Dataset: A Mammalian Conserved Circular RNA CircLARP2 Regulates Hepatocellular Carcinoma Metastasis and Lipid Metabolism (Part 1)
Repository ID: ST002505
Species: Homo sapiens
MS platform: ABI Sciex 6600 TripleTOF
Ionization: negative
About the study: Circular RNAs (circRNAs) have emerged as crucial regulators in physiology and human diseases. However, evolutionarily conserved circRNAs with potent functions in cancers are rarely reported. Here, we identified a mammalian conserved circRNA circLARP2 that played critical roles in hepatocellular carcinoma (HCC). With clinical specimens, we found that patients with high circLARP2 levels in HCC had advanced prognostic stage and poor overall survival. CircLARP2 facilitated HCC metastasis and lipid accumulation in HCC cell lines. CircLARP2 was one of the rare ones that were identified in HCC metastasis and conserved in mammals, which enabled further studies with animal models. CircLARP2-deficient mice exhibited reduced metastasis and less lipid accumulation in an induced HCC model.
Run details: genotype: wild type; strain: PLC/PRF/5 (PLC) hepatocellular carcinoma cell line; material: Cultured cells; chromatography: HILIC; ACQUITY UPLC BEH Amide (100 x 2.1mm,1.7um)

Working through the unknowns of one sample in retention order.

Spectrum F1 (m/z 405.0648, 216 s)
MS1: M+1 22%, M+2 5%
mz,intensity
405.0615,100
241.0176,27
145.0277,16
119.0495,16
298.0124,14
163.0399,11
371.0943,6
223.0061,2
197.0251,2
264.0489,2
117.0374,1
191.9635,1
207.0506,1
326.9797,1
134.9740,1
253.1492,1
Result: Ranked ion formulas (unconfirmed): C13H18N4O7PS- 0.09. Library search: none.

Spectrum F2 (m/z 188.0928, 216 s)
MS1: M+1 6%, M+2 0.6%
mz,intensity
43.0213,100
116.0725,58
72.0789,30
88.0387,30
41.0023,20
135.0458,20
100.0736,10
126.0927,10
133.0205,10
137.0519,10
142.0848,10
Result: Best ion formula, uncertain: C8H14NO4-. This scan alone may not settle the call. Some main peaks are unassigned, so the spectrum may be mixed.

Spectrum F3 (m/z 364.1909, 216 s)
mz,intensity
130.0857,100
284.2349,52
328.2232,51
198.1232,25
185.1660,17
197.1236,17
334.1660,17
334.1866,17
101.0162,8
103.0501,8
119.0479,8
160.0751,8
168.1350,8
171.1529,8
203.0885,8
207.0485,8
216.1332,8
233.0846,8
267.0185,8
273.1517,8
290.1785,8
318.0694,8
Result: Losses from the precursor: SO3 to 284.2349. Low-mass fragments fit 103.0501 C3H7N2O2-. No formula scored well. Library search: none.

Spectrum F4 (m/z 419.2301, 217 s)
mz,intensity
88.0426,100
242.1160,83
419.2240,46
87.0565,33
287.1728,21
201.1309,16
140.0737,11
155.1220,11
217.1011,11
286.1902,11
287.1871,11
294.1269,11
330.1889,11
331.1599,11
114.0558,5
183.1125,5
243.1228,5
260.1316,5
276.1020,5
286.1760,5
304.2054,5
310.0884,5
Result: Likely formula C21H32N4O5 ([M-H]-, ion C21H31N4O5-). This scan alone may not settle the call.
Fragment ions: 330.1889 = C14H26N4O5-• | 294.1269 = C19H18O3-• | 287.1871 = C16H23N4O- (C5H8O4 lost) | 287.1728 = C12H23N4O4- (C9H8O lost) | 286.1760 = C13H24N3O4- (C8H7NO lost) | 276.1020 = C18H14NO2- (C3H17N3O3 lost) | 243.1228 = C12H19O5- (C9H12N4 lost) | 217.1011 = C17H13- | 183.1125 = C9H15N2O2- | 114.0558 = C5H8NO2- | 87.0565 = C3H7N2O-
Possible structures for C21H32N4O5 [M-H]- (probability): 10% CC(C)CC(NC(=O)C(Cc1ccccc1)NC(=O)C(C)N)C(=O)NC(C)C(=O)O (in silico) | 4% CCC(C)C(NC(=O)C(Cc1ccccc1)NC(=O)C(C)N)C(=O)NC(C)C(=O)O (in silico) | 86% not listed

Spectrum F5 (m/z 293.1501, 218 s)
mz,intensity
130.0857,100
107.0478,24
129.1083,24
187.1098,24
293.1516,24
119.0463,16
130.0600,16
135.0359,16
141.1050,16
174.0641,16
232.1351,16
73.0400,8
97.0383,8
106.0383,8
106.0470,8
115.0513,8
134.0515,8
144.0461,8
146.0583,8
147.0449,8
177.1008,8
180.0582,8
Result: Best ion formula, uncertain: C15H21N2O4-. Some main peaks are unassigned, so the spectrum may be mixed.

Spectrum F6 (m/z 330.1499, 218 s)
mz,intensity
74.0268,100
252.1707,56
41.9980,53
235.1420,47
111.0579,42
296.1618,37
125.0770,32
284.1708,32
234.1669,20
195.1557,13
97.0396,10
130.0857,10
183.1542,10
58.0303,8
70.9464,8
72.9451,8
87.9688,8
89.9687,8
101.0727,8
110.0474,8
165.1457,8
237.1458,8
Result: Losses from the precursor: H2S to 296.1618. Low-mass fragments fit 101.0727 C4H9N2O-, 58.0303 C2H4NO-. No formula scored well. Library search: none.

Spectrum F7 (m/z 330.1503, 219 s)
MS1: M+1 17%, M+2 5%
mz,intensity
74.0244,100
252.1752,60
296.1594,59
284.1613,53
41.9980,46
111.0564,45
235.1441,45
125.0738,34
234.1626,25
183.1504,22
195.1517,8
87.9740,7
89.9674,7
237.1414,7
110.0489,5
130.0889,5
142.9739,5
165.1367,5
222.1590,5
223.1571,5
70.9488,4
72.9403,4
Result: Likely formula C14H25N3O4S ([M-H]-, ion C14H24N3O4S-).
Fragment ions: 296.1594 = C14H22N3O4- (H2S lost) | 284.1613 = C13H22N3O4- (CH2S lost) | 237.1414 = C13H21N2S- (CH3NO4 lost) | 235.1441 = C13H19N2O2- (CH5NO2S lost) | 183.1504 = C10H19N2O- (C4H5NO3S lost) | 111.0564 = C5H7N2O- | 74.0244 = C2H4NO2- | 41.9980 = CNO-

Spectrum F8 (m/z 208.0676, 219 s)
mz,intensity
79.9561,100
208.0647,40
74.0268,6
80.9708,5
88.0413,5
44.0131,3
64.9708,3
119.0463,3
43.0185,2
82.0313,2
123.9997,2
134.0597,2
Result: Tentatively 3[N-Morpholino]propane sulfonic acid, O=S(=O)(O)CCCN1CCOCC1 or a related isomer (C7H15NO4S, [M-H]-).
Fragment ions: 208.0647 = C7H14NO4S- precursor | 88.0413 = C3H6NO2- (C4H8O2S lost)
Possible structures for C7H15NO4S [M-H]- (probability): 33% 3[N-Morpholino]propane sulfonic acid, O=S(=O)(O)CCCN1CCOCC1 | 67% not listed

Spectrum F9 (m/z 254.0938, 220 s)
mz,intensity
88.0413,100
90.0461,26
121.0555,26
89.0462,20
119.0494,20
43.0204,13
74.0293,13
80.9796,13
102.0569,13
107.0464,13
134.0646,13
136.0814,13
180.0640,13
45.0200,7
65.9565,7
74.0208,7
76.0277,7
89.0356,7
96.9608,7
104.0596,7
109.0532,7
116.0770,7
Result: Losses from the precursor: C6H12O6 to 74.0293. Low-mass fragments fit 102.0569 C4H8NO2-, 88.0413 C3H6NO2-. No formula scored well. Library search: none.

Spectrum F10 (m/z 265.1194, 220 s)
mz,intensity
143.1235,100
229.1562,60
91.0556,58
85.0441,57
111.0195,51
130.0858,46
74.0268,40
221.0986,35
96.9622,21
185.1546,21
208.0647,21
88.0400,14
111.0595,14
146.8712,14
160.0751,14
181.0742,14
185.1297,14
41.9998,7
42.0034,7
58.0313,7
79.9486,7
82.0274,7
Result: Low-mass fragments fit 111.0195 C4H3N2O2-, 91.0556 C7H7-, 88.0400 C3H6NO2-. No formula scored well. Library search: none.

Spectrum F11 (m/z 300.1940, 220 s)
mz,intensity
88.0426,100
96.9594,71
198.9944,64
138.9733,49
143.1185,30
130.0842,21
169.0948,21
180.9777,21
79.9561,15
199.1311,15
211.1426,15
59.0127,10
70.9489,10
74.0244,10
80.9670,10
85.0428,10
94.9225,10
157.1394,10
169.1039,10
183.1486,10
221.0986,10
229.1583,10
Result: Low-mass fragments fit 74.0244 C2H4NO2-, 59.0127 C2H3O2-. No formula scored well. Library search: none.

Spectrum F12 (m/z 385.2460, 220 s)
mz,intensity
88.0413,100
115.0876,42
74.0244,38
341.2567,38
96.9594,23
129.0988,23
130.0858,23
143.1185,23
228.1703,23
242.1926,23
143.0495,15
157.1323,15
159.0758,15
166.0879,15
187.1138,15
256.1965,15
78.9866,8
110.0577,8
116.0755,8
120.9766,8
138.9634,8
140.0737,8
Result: Best ion formula, uncertain: C18H33N4O5-.
Fragment ions: 341.2567 = C17H33N4O3- (CO2 lost) | 242.1926 = C17H24N- (CH9N3O5 lost) | 228.1703 = C11H22N3O2- (C7H11NO3 lost) | 187.1138 = C13H15O- (C5H18N4O4 lost) | 166.0879 = C9H12NO2- | 143.1185 = C7H15N2O- | 143.0495 = C10H7O- | 115.0876 = C5H11N2O- | 88.0413 = C3H6NO2- | 74.0244 = C2H4NO2-

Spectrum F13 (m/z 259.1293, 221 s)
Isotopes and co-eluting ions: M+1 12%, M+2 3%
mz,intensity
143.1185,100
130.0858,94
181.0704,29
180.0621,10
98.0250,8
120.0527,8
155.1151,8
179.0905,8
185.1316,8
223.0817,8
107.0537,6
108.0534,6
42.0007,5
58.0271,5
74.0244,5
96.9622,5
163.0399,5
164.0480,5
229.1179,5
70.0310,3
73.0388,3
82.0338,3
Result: Likely formula C11H20N2O5 ([M-H]-, ion C11H19N2O5-).

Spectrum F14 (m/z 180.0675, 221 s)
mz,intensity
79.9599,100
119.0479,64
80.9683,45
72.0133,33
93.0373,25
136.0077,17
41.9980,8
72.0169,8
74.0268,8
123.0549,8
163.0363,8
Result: Composition C9H10NO3-; not identified further. This scan alone may not settle the call. Some main peaks are unassigned, so the spectrum may be mixed.

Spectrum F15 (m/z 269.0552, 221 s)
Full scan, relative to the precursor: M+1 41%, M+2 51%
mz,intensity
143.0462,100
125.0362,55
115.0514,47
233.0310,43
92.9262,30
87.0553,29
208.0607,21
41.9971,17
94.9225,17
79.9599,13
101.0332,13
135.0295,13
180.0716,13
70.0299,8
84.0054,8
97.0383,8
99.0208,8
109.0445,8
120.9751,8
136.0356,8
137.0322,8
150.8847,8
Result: Low-mass fragments fit 87.0553 C3H7N2O-, 70.0299 C3H4NO-. No formula scored well. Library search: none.

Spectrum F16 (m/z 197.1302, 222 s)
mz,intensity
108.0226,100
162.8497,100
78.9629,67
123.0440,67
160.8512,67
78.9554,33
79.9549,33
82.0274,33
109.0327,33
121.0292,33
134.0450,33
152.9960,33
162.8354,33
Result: Best ion formula, uncertain: C10H17N2O2-. This ion alone may not settle the call. Some main peaks are unassigned, so the spectrum may be mixed.

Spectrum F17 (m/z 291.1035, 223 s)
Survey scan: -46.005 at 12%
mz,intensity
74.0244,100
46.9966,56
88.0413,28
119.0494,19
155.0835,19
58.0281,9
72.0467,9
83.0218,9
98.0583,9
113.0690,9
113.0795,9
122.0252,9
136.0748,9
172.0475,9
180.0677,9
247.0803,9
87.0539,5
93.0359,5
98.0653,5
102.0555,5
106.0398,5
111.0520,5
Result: Low-mass fragments fit 88.0413 C3H6NO2-, 74.0244 C2H4NO2-, 72.0467 C3H6NO-. Often a marker: 74.0244 (glycinate); isomers are possible. No formula scored well. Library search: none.

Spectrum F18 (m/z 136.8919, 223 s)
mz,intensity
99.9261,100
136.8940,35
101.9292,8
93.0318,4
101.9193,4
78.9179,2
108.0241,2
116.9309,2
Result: Reads as inorganic or metal-containing ion.

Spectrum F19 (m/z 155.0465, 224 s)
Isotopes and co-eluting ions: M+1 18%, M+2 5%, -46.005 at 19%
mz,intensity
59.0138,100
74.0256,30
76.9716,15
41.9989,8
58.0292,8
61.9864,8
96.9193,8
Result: Best ion formula, uncertain: C6H7N2O3-. This scan alone may not settle the call.
Fragment ions: 74.0256 = C2H4NO2- (C4H3NO lost) | 59.0138 = C2H3O2- (C4H4N2O lost) | 58.0292 = C2H4NO- (C4H3NO2 lost) | 41.9989 = CNO- (C5H7NO2 lost)

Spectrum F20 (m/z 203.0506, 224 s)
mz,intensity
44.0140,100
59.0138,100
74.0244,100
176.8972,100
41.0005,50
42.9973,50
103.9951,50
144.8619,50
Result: Likely formula C7H12N2O3S ([M-H]-, ion C7H11N2O3S-). This scan alone may not settle the call.
Fragment ions: 74.0244 = C2H4NO2- (C5H7NOS lost) | 59.0138 = C2H3O2- (C5H8N2OS lost) | 44.0140 = CH2NO- (C6H9NO2S lost)
Possible structures for C7H12N2O3S [M-H]- (probability): 11% O=C(O)CNC(=O)C1CCSCN1 (in silico) | 6% 2-[(2-methyl-1,3-thiazolidine-4-carbonyl)amino]acetic acid, CC1NC(C(=O)NCC(=O)O)CS1 | 83% not listed

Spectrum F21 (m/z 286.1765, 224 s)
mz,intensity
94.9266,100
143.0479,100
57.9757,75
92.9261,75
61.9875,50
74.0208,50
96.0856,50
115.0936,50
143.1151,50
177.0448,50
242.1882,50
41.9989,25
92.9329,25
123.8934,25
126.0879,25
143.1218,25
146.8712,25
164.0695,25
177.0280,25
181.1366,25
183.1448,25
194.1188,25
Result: Best ion formula, uncertain: C13H24N3O4-. The call may need more than this one scan. Some main peaks are unassigned, so the spectrum may be mixed.

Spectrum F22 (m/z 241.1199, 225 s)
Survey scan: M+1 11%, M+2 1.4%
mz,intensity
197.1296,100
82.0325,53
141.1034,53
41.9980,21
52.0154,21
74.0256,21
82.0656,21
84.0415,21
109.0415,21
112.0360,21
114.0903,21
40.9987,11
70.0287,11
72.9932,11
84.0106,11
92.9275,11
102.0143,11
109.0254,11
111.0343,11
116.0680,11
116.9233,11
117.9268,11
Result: Likely formula C11H18N2O4 ([M-H]-, ion C11H17N2O4-).
Fragment ions: 197.1296 = C10H17N2O2- (CO2 lost) | 141.1034 = C7H13N2O- (C4H4O3 lost) | 109.0415 = C5H5N2O- (C6H12O3 lost) | 82.0656 = C5H8N- (C6H9NO4 lost) | 74.0256 = C2H4NO2- (C9H13NO2 lost) | 72.9932 = C2HO3- (C9H16N2O lost) | 70.0287 = C3H4NO- (C8H13NO3 lost) | 41.9980 = CNO- (C10H17NO3 lost)
Possible structures for C11H18N2O4 [M-H]- (probability): 38% Pyroglutamylleucine, CC(C)CC(NC(=O)C1CCC(=O)N1)C(=O)O | 12% PyroglutamylIsoleucine, CCC(C)C(NC(=O)C1CCC(=O)N1)C(=O)O | 6% 2-[(5-oxopyrrolidine-2-carbonyl)amino]hexanoic acid, CCCCC(NC(=O)C1CCC(=O)N1)C(=O)O | 44% not listed
